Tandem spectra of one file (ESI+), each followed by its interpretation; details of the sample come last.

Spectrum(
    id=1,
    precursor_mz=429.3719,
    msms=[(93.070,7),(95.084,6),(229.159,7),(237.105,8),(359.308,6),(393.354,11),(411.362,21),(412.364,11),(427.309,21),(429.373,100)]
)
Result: Composition C29H49O2+; not identified further. Elutes at 8.5 min.

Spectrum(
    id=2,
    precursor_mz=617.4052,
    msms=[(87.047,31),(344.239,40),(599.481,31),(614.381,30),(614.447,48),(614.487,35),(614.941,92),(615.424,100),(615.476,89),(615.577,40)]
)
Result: Best ion formula, uncertain: C36H57O8+. This scan alone may not settle the call. Elutes at 8.5 min.

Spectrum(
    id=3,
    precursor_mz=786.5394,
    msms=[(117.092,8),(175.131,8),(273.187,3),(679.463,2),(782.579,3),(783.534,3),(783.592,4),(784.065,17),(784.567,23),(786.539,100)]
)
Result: Best ion formula, uncertain: C46H77NO7P+. This scan alone may not settle the call. Elutes at 8.5 min.

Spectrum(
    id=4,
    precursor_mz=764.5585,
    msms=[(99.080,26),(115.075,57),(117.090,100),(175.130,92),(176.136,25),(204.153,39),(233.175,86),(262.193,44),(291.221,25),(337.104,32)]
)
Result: Best ion formula, uncertain: C44H79NO7P+. This scan alone may not settle the call. Elutes at 8.6 min.

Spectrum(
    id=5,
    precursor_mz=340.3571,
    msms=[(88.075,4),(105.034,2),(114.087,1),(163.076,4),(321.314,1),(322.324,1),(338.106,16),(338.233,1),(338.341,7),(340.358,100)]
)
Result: Best ion formula, uncertain: C22H46NO+. Elutes at 8.6 min.

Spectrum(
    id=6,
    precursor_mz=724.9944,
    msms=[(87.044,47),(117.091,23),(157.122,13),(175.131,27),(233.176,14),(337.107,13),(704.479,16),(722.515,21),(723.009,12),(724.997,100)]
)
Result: Small ions: 117.091 C6H13O2+, 87.044 C4H7O2+. No confident formula. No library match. Elutes at 8.6 min.

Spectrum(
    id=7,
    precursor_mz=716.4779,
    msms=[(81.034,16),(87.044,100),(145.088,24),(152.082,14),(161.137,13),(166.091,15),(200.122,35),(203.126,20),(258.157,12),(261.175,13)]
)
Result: Small ions: 87.044 C4H7O2+, 81.034 C5H5O+. No confident formula. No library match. Elutes at 8.6 min.

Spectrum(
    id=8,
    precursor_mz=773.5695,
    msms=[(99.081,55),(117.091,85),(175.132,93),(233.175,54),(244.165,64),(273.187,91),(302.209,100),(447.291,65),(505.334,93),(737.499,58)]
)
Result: Small ions: 117.091 C6H13O2+, 99.081 C6H11O+. No confident formula. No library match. Elutes at 8.6 min.

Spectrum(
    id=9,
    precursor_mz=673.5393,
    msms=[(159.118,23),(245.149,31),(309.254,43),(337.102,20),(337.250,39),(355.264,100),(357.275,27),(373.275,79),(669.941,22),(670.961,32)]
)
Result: Composition C42H73O6+; not identified further. This scan alone may not settle the call. Elutes at 8.6 min.

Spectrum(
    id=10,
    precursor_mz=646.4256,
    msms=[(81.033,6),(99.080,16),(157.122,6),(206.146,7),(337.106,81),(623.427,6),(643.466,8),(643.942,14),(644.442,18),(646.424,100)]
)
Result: Small ions: 99.080 C6H11O+, 81.033 C5H5O+. No confident formula. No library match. Elutes at 8.7 min.

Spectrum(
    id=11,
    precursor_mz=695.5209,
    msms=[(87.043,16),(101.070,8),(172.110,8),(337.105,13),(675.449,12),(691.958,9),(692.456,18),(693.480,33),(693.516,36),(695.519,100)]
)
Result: Composition C42H72NaO6+; not identified further. Another ion of the same compound would help confirm this. Elutes at 8.7 min.

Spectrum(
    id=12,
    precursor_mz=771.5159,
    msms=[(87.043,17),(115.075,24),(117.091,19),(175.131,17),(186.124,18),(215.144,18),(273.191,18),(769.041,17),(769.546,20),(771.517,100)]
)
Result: Small ions: 117.091 C6H13O2+, 115.075 C6H11O2+. No confident formula. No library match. Elutes at 8.7 min.

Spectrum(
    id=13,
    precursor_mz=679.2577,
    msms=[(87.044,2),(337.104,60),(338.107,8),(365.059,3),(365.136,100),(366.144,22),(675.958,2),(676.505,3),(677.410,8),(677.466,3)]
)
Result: Candidate ion formulas, none certain: C31H44NaO15+ (score 0.12, explains 69%). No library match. Elutes at 8.7 min.

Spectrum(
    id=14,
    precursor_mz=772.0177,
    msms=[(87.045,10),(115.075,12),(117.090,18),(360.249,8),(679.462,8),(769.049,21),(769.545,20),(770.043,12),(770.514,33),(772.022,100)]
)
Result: Small ions: 115.075 C6H11O2+, 87.045 C4H7O2+. No confident formula. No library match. Elutes at 8.7 min.

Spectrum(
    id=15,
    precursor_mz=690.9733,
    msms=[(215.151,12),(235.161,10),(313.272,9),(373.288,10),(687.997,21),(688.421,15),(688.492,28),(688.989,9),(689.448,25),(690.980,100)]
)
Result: No confident formula. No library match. Elutes at 8.7 min.

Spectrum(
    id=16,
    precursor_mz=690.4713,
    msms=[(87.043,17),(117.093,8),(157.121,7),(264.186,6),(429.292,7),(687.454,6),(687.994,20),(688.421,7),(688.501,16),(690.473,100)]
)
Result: No confident formula. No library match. Elutes at 8.7 min.

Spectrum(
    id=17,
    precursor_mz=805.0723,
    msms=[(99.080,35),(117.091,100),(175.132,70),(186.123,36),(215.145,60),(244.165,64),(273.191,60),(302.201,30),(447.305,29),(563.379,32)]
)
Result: Small ions: 99.080 C6H11O+. No confident formula. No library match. Elutes at 8.7 min.

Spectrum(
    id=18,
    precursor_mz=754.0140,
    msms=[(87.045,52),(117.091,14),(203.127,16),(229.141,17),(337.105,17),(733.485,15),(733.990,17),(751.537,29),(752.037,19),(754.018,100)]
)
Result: Small ions: 117.091 C6H13O2+, 87.045 C4H7O2+. No confident formula. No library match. Elutes at 8.7 min.

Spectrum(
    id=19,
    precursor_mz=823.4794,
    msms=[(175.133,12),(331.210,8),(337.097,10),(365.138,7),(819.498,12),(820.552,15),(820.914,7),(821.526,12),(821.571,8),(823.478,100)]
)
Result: Best ion formula, uncertain: C42H72NaO14+. This scan alone may not settle the call. Elutes at 8.7 min.

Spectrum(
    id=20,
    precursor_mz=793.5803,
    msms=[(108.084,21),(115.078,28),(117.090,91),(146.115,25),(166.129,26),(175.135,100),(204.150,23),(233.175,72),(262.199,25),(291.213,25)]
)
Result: No confident formula. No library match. Elutes at 8.8 min.

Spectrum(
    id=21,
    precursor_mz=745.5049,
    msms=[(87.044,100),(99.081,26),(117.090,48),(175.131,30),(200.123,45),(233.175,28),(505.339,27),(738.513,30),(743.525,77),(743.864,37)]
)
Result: Small ions: 99.081 C6H11O+, 87.044 C4H7O2+. No confident formula. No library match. Elutes at 8.8 min.

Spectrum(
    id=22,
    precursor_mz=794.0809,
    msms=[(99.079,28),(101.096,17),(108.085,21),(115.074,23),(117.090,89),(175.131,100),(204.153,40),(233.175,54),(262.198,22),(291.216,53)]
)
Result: Small ions: 101.096 C6H13O+. No confident formula. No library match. Elutes at 8.8 min.

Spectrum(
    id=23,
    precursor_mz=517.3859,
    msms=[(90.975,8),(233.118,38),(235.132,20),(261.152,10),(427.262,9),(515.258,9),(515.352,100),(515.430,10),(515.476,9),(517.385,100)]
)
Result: Composition C30H54NaO5+; not identified further. This scan alone may not settle the call. Elutes at 8.8 min.

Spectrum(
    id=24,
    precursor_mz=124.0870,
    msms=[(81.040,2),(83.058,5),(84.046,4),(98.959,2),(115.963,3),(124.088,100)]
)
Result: Composition C6H10N3+; not identified further. This scan alone may not settle the call. Elutes at 8.8 min.

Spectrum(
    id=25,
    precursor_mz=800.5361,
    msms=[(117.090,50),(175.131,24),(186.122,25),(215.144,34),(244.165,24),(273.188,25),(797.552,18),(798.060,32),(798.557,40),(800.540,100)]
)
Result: No confident formula. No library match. Elutes at 8.8 min.

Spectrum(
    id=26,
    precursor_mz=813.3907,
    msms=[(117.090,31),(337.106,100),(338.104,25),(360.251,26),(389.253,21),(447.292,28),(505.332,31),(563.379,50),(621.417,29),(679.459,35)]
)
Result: No confident formula. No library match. Elutes at 8.8 min.

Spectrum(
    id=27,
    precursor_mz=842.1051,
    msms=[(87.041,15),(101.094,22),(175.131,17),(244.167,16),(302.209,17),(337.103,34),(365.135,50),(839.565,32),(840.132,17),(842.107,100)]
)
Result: No confident formula. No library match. Elutes at 8.9 min.

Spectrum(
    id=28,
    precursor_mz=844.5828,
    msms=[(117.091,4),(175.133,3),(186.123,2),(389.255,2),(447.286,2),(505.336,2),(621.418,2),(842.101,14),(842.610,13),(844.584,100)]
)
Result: Small ions: 117.091 C6H13O2+. No confident formula. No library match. Elutes at 8.9 min.

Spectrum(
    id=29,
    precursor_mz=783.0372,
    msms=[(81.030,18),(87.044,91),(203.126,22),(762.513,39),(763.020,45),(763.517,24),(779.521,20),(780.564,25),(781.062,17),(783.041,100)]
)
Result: Small ions: 87.044 C4H7O2+. No confident formula. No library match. Elutes at 8.9 min.

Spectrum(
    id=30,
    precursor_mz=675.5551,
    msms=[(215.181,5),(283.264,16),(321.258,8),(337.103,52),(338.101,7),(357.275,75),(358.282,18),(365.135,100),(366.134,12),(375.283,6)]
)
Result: Best ion formula, uncertain: C42H75O6+. This scan alone may not settle the call. Elutes at 8.9 min.

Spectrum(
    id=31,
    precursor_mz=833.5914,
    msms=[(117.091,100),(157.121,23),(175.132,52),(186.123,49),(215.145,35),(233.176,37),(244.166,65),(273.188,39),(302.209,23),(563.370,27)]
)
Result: No confident formula. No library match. Elutes at 8.9 min.

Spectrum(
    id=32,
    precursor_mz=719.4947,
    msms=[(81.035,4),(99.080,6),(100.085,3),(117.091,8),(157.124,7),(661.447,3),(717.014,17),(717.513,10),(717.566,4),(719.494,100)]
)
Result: Small ions: 117.091 C6H13O2+, 99.080 C6H11O+. No confident formula. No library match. Elutes at 8.9 min.

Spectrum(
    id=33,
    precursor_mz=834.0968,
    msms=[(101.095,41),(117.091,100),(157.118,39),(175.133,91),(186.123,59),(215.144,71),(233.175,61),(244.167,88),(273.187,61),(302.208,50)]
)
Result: Small ions: 117.091 C6H13O2+. No confident formula. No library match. Elutes at 8.9 min.

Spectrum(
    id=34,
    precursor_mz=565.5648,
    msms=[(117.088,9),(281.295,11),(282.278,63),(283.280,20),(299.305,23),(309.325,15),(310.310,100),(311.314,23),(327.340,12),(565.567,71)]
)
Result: Likely N-[2-(hexadecanoylamino)ethyl]octadecanamide, CCCCCCCCCCCCCCCCCC(=O)NCCNC(=O)CCCCCCCCCCCCCCC or a close isomer (C36H72N2O2, [M+H]+). Elutes at 8.9 min.
Candidates for C36H72N2O2 [M+H]+, with the chance of each: N-[2-(hexadecanoylamino)ethyl]octadecanamide, CCCCCCCCCCCCCCCCCC(=O)NCCNC(=O)CCCCCCCCCCCCCCC 0.70; other 0.30
Peaks: 565.567 C36H73N2O2+ (precursor); 310.310 C20H40NO+; 309.325 C20H41N2+; 299.305 C18H39N2O+; 282.278 C18H36NO+; 281.295 C18H37N2+

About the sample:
Sample origin: Homo sapiens
Instrument: maXis
Material: feces
Study: Danone fermentation study
Tags: fecal, fermentation, fermented foods
